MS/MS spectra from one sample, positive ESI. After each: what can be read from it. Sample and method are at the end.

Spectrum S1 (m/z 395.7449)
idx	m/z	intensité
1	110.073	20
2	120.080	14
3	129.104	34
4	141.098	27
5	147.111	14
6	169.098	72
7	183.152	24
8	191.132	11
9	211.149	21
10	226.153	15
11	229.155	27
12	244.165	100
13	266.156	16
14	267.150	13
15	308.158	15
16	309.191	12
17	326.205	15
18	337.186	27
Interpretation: Fragments with one fitting formula: 129.104 C6H13N2O+. RT 2.5 min.

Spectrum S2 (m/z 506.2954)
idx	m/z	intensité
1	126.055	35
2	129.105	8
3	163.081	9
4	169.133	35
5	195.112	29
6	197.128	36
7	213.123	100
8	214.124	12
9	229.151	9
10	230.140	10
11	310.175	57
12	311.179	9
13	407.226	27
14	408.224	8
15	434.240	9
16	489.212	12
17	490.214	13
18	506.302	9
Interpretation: C25H40N5O6+; most likely C25H39N5O6 as [M+H]+. No structure assigned. Likely class: Polypeptides. This scan alone may not settle the call. (p = 0.93). RT 3.0 min.
Structure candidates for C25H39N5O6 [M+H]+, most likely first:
CC(C)C(N)C(=O)N1CCCC1C(=O)N1CCCC1C(=O)N1CCCC1C(=O)N1CCCC1C(=O)O (in silico) 0.18
something else 0.82

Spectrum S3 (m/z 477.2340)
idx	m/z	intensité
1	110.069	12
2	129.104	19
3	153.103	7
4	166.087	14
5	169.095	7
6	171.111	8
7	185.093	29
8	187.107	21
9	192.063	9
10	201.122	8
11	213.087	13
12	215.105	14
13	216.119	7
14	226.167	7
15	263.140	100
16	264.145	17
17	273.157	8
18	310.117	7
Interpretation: Tentative composition C23H33N4O7+. (p = 0.53). RT 3.0 min.

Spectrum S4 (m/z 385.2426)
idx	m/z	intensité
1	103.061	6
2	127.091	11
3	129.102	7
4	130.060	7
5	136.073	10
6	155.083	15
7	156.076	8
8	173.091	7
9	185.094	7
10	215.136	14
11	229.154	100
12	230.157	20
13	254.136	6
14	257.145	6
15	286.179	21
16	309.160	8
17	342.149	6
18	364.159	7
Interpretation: C18H33N4O5+; most likely C18H32N4O5 as [M+H]+. No structure assigned. Likely class: Polypeptides. This scan alone may not settle the call. (p = 0.91). RT 2.8 min.
Structure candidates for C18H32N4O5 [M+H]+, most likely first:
CCC(C)C(NC(=O)C1CCCN1C(=O)CNC(=O)C(N)C(C)C)C(=O)O (in silico) 0.08
CC(C)CC(NC(=O)C1CCCN1C(=O)CNC(=O)C(N)C(C)C)C(=O)O (in silico) 0.04
something else 0.88

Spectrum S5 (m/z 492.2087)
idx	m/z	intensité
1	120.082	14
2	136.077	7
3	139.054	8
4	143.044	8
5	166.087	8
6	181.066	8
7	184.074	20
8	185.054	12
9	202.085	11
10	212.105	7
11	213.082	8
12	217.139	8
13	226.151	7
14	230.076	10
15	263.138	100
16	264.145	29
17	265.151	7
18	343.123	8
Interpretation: Tentative composition C22H30N5O8+. (p = 0.53). RT 2.7 min.

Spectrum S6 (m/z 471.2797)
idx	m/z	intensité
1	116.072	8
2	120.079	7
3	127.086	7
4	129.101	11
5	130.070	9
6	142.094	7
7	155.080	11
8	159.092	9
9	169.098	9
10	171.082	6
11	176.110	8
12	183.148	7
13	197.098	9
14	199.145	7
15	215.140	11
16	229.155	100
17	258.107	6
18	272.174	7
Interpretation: Tentative composition C22H39N4O7+. (p = 0.58). RT 2.9 min.

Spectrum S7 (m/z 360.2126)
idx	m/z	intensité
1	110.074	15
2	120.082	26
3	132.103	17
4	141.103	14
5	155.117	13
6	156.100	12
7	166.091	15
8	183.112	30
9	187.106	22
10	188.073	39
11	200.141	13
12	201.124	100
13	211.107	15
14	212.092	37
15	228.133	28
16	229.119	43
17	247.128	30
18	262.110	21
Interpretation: Tentative composition C16H30N3O6+. (p = 0.57). RT 2.8 min.
Structure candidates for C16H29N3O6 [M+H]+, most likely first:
Asp-Ile-Ile, CCC(C)C(NC(=O)C(NC(=O)C(N)CC(=O)O)C(C)CC)C(=O)O 0.22
Asp-Ile-Leu, CCC(C)C(NC(=O)C(N)CC(=O)O)C(=O)NC(CC(C)C)C(=O)O 0.05
Leu-Asp-Ile, CCC(C)C(NC(=O)C(CC(=O)O)NC(=O)C(N)CC(C)C)C(=O)O 0.04
Leu-Asp-Leu, CC(C)CC(N)C(=O)NC(CC(=O)O)C(=O)NC(CC(C)C)C(=O)O 0.03
something else 0.66

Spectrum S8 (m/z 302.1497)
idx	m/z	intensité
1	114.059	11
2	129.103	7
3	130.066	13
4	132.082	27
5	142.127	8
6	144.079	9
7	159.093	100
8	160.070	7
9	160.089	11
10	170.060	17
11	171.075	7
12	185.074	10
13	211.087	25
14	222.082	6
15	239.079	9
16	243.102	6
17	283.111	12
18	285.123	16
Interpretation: Neutral losses: NH3 to 285.123, C3H9NO2 to 211.087. Tentatively trp-pro, NC(Cc1c[nH]c2ccccc12)C(=O)N1CCCC1C(=O)O or a related isomer (C16H19N3O3, [M+H]+). Likely class: Carboxylic acids and derivatives. (p = 0.58). RT 2.7 min.
Structure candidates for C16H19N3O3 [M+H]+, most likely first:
trp-pro, NC(Cc1c[nH]c2ccccc12)C(=O)N1CCCC1C(=O)O 0.45
NC(Cc1cc2ccccc2[nH]1)C(=O)N1CCCC1C(=O)O 0.03
something else 0.52

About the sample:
Species: Bacillus subtilis
MS platform: maXis
This injection: strain: EA-CB0015; genotype: morphotype ML
Project: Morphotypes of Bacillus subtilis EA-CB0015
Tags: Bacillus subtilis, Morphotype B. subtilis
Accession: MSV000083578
